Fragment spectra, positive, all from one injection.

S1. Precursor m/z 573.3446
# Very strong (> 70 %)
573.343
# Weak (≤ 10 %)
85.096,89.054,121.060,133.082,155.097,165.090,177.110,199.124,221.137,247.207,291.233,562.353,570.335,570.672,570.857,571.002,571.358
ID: No confident match or formula. It comes off at 4.7 min.

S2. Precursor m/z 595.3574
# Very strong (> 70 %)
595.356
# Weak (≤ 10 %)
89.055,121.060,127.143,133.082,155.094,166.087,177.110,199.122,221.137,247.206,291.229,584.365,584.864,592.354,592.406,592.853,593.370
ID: Unknown. It comes off at 4.7 min.

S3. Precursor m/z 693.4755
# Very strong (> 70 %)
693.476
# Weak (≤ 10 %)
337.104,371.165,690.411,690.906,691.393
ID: Tentative composition C34H70NaO12+. This scan alone may not settle the call. It comes off at 4.7 min.

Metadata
Source: Homo sapiens
Instrument: maXis
Study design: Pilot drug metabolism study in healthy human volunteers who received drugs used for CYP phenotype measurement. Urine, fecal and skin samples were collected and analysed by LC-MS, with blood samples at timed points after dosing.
Run details: material: skin; clinical group: healthy
Dataset: DrugMetabolism
